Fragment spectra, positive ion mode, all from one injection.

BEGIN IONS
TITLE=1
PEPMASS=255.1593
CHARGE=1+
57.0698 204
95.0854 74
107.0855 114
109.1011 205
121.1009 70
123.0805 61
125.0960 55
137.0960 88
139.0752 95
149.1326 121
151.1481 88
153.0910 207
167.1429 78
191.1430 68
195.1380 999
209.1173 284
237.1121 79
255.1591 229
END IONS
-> Likely formula C14H22O4 ([M+H]+, ion C14H23O4+). tR 831 s.
Peak formulas, by exact mass: 57.0698 C4H9+; 95.0854 C7H11+; 107.0855 C8H11+; 109.1011 C8H13+; 121.1009 C9H13+; 123.0805 C8H11O+; 125.0960 C8H13O+; 137.0960 C9H13O+; 139.0752 C8H11O2+; 149.1326 C11H17+; 151.1481 C11H19+; 153.0910 C9H13O2+; 167.1429 C11H19O+; 191.1430 C13H19O+; 195.1380 C12H19O2+; 209.1173 C12H17O3+; 255.1591 C14H23O4+ precursor

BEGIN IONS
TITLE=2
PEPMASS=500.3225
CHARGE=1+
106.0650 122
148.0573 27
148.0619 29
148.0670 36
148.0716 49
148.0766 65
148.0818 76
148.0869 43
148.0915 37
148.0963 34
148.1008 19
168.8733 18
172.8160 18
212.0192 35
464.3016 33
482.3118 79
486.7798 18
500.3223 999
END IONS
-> Neutral losses: H2O to 482.3118, 2 H2O to 464.3016. By mass alone: 106.0650 C7H8N+. tR 837 s.

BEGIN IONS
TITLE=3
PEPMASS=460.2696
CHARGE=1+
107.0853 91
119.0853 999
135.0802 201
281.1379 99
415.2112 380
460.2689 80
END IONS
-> Neutral losses: C2H7N to 415.2112. Candidate ion formulas, none certain: C26H38NO6+, score 0.88. If C26H38NO6+: fragments: 415.2112 C24H31O6+, 281.1379 C15H21O5+, 135.0802 C9H11O+, 119.0853 C9H11+, 107.0853 C8H11+. tR 841 s.

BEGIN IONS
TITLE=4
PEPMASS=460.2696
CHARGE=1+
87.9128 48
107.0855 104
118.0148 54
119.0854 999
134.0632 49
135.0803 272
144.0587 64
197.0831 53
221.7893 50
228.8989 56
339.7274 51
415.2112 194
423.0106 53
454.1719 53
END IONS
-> Neutral losses: C2H7N to 415.2112. By mass alone: 135.0803 C9H11O+, 119.0854 C9H11+, 107.0855 C8H11+. Candidate ion formulas, none certain: C26H38NO6+, score 0.48. tR 853 s.

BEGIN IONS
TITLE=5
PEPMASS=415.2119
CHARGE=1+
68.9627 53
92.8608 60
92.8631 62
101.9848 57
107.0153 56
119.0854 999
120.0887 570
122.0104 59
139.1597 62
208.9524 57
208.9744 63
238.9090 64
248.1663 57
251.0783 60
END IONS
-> Ion formula probably C24H31O6+. tR 855 s.
Peak formulas, by exact mass: 119.0854 C9H11+

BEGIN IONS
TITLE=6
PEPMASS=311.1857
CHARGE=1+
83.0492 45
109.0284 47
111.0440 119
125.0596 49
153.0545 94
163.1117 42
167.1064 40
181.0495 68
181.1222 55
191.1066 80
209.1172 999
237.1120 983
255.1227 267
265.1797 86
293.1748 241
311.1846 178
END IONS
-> Likely formula C17H26O5 ([M+H]+, ion C17H27O5+). tR 830 s.
Peak formulas, by exact mass: 83.0492 C5H7O+; 109.0284 C6H5O2+; 111.0440 C6H7O2+; 125.0596 C7H9O2+; 153.0545 C8H9O3+; 163.1117 C11H15O+; 167.1064 C10H15O2+; 181.0495 C9H9O4+; 181.1222 C11H17O2+; 191.1066 C12H15O2+; 209.1172 C12H17O3+; 237.1120 C13H17O4+; 255.1227 C13H19O5+; 265.1797 C16H25O3+; 293.1748 C17H25O4+; 311.1846 C17H27O5+ precursor

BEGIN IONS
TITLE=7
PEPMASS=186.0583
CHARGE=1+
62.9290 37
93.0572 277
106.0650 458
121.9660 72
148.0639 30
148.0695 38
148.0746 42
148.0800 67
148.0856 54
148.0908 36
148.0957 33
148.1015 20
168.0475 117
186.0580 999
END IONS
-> Ion formula probably C8H12NO2S+. This spectrum alone may not be enough to confirm it. tR 835 s.
Peak formulas, by exact mass: 93.0572 C6H7N+•; 106.0650 C7H8N+; 168.0475 C8H10NOS+; 186.0580 C8H12NO2S+ precursor

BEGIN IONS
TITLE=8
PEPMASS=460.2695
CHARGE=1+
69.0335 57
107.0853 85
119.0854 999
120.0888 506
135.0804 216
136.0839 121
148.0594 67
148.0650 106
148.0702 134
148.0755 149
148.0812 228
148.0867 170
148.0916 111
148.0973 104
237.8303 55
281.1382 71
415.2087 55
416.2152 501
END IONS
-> By mass alone: 135.0804 C9H11O+, 119.0854 C9H11+, 107.0853 C8H11+, 69.0335 C4H5O+. tR 846 s.

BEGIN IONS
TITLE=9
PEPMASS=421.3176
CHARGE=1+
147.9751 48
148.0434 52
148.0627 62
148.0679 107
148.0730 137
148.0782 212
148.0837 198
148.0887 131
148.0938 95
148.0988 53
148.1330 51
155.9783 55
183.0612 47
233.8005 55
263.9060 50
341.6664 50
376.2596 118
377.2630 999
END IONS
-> Neutral losses: C2H7N to 376.2596. By mass alone: 148.1330 C7H18NO2+. tR 829 s.

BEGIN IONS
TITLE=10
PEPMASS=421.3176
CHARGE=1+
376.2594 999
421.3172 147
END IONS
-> Neutral losses: C2H7N to 376.2594. Candidate ion formulas, none certain: C23H41N4O3+, score 0.79. If right, neutral C23H40N4O3, [M+H]+. tR 829 s.

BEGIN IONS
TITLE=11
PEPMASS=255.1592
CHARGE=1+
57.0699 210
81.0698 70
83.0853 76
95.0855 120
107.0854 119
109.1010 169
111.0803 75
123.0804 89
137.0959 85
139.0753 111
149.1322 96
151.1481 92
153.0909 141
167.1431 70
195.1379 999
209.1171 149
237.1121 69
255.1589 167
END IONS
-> Likely formula C14H22O4 ([M+H]+, ion C14H23O4+). tR 839 s.
Peak formulas, by exact mass: 57.0699 C4H9+; 81.0698 C6H9+; 83.0853 C6H11+; 95.0855 C7H11+; 107.0854 C8H11+; 109.1010 C8H13+; 111.0803 C7H11O+; 123.0804 C8H11O+; 137.0959 C9H13O+; 139.0753 C8H11O2+; 149.1322 C11H17+; 151.1481 C11H19+; 153.0909 C9H13O2+; 167.1431 C11H19O+; 195.1379 C12H19O2+; 209.1171 C12H17O3+; 255.1589 C14H23O4+ precursor

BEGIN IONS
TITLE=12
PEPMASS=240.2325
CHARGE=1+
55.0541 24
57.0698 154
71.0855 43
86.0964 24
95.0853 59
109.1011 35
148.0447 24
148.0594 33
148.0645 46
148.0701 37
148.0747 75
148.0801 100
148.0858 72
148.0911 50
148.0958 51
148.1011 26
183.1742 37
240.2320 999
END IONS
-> Ion formula probably C15H30NO+. May be an in-source fragment. tR 833 s.

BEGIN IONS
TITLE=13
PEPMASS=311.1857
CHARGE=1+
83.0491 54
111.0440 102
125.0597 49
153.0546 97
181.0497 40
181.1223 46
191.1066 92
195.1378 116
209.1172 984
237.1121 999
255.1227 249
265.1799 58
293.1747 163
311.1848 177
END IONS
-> Likely formula C17H26O5 ([M+H]+, ion C17H27O5+). tR 833 s.
Peak formulas, by exact mass: 83.0491 C5H7O+; 111.0440 C6H7O2+; 125.0597 C7H9O2+; 153.0546 C8H9O3+; 181.0497 C9H9O4+; 181.1223 C11H17O2+; 191.1066 C12H15O2+; 195.1378 C12H19O2+; 209.1172 C12H17O3+; 237.1121 C13H17O4+; 255.1227 C13H19O5+; 265.1799 C16H25O3+; 293.1747 C17H25O4+; 311.1848 C17H27O5+ precursor

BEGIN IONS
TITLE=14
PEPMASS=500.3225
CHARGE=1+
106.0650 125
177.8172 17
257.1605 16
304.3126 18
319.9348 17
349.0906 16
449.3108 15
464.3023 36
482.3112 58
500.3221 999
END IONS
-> Neutral losses: H2O to 482.3112. Candidate ion formulas, none certain: C26H46NO8+, score 0.82. If right, neutral C26H45NO8, [M+H]+. If C26H46NO8+: fragments: 482.3112 C26H44NO7+, 106.0650 C7H8N+. tR 866 s.

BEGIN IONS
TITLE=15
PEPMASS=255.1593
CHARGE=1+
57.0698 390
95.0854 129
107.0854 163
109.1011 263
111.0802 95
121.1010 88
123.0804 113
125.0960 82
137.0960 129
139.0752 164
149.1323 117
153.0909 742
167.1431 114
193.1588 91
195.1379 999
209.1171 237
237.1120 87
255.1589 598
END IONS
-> Likely formula C14H22O4 ([M+H]+, ion C14H23O4+). tR 834 s.
Peak formulas, by exact mass: 57.0698 C4H9+; 95.0854 C7H11+; 107.0854 C8H11+; 109.1011 C8H13+; 111.0802 C7H11O+; 121.1010 C9H13+; 123.0804 C8H11O+; 125.0960 C8H13O+; 137.0960 C9H13O+; 139.0752 C8H11O2+; 149.1323 C11H17+; 153.0909 C9H13O2+; 167.1431 C11H19O+; 193.1588 C13H21O+; 195.1379 C12H19O2+; 209.1171 C12H17O3+; 255.1589 C14H23O4+ precursor

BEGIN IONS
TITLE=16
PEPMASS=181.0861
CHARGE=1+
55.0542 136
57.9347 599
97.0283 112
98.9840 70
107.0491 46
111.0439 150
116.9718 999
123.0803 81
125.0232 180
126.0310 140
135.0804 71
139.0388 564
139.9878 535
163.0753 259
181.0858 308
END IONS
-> Likely formula C10H12O3 ([M+H]+, ion C10H13O3+). Much of the strong signal is not assigned to this ion. tR 865 s.

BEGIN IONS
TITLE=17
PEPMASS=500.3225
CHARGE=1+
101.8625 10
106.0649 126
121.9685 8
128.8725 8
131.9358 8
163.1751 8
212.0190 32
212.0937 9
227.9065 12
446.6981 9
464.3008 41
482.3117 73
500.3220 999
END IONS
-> Neutral losses: H2O to 482.3117, 2 H2O to 464.3008. Candidate ion formulas, none certain: C26H46NO8+, score 0.93. If right, neutral C26H45NO8, [M+H]+. If C26H46NO8+: assigned ions: 482.3117 C26H44NO7+, 464.3008 C26H42NO6+, 212.0190 C8H6NO6+, 106.0649 C7H8N+. tR 864 s.

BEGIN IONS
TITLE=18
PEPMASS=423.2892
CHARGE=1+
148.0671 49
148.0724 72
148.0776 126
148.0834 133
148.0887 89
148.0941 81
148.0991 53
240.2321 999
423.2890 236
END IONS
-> [M+H]+ of C20H42N2O5S; probably CCCCCCCCCCCC(=O)NCCC[N+](C)(C)CC(O)CS(=O)(=O)[O-] or a near isomer. tR 832 s.
Peak formulas, by exact mass: 240.2321 C15H30NO+; 423.2890 C20H43N2O5S+ precursor
Structure candidates for C20H42N2O5S [M+H]+, most likely first: CCCCCCCCCCCC(=O)NCCC[N+](C)(C)CC(O)CS(=O)(=O)[O-]: 75%; something else: 25%

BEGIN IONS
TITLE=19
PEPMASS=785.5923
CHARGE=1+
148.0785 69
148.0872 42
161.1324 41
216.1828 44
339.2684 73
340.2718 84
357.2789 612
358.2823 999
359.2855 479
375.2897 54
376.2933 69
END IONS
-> Composition C48H81O8+; not identified further. Much of the strong signal is not assigned to this ion. tR 875 s.

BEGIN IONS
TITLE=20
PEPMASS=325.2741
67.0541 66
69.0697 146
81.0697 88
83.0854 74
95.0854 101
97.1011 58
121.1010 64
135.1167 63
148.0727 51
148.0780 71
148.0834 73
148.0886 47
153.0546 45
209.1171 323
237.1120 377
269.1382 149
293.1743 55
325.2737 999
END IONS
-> Ion formula probably C20H37O3+. May be an in-source fragment. tR 880 s.

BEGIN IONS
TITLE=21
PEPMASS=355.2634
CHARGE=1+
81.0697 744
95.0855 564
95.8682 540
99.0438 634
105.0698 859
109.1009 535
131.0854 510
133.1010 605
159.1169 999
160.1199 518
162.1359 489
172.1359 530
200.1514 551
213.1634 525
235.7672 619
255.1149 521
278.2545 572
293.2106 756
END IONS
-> Likely formula C24H34O2 ([M+H]+, ion C24H35O2+). tR 860 s.
Peak formulas, by exact mass: 81.0697 C6H9+; 95.0855 C7H11+; 99.0438 C5H7O2+; 105.0698 C8H9+; 109.1009 C8H13+; 131.0854 C10H11+; 133.1010 C10H13+; 159.1169 C12H15+; 213.1634 C16H21+

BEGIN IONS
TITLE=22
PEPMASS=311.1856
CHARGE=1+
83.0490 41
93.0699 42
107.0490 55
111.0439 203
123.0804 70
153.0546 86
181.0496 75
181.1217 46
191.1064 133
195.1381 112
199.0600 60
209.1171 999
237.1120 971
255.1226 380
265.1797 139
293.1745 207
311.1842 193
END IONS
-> Likely formula C17H26O5 ([M+H]+, ion C17H27O5+). tR 841 s.
Peak formulas, by exact mass: 83.0490 C5H7O+; 93.0699 C7H9+; 107.0490 C7H7O+; 111.0439 C6H7O2+; 123.0804 C8H11O+; 153.0546 C8H9O3+; 181.0496 C9H9O4+; 181.1217 C11H17O2+; 191.1064 C12H15O2+; 195.1381 C12H19O2+; 199.0600 C9H11O5+; 209.1171 C12H17O3+; 237.1120 C13H17O4+; 255.1226 C13H19O5+; 265.1797 C16H25O3+; 293.1745 C17H25O4+; 311.1842 C17H27O5+ precursor

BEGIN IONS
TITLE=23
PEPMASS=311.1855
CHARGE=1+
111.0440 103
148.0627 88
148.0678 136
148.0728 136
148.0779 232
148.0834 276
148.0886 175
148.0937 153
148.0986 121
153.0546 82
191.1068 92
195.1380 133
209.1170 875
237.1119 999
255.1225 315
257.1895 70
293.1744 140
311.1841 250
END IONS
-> Likely formula C17H26O5 ([M+H]+, ion C17H27O5+). tR 853 s.
Peak formulas, by exact mass: 111.0440 C6H7O2+; 153.0546 C8H9O3+; 191.1068 C12H15O2+; 195.1380 C12H19O2+; 209.1170 C12H17O3+; 237.1119 C13H17O4+; 255.1225 C13H19O5+; 293.1744 C17H25O4+; 311.1841 C17H27O5+ precursor

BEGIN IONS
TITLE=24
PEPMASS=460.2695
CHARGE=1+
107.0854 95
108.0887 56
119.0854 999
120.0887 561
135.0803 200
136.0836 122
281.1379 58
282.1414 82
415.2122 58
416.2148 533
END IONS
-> By mass alone: 135.0803 C9H11O+, 119.0854 C9H11+, 107.0854 C8H11+. tR 842 s.

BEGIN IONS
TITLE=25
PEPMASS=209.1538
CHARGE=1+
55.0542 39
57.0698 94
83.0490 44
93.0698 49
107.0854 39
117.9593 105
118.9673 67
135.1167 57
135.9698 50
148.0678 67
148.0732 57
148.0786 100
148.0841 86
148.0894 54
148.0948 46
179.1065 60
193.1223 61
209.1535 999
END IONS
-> Likely formula C13H20O2 ([M+H]+, ion C13H21O2+). tR 835 s.
Peak formulas, by exact mass: 55.0542 C4H7+; 57.0698 C4H9+; 83.0490 C5H7O+; 93.0698 C7H9+; 107.0854 C8H11+; 135.1167 C10H15+; 179.1065 C11H15O2+; 193.1223 C12H17O2+; 209.1535 C13H21O2+ precursor

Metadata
Species: Escherichia coli
MS platform: Orbitrap Fusion Lumos
Preparation in this study: Culture extracted with methanol-water (4:1); reverse phase C18 LC-MS/MS, positive electrospray, Orbitrap Fusion Lumos.
Treatment: untreated
Extract: methanol-water (4:1)
Material: bacterial culture
Method: C18 reverse phase, positive ESI, Orbitrap Fusion Lumos
Strain: BL21(DE3)
Genotype: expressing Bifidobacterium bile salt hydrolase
Bile acid set: unconjugated (CD)
Project: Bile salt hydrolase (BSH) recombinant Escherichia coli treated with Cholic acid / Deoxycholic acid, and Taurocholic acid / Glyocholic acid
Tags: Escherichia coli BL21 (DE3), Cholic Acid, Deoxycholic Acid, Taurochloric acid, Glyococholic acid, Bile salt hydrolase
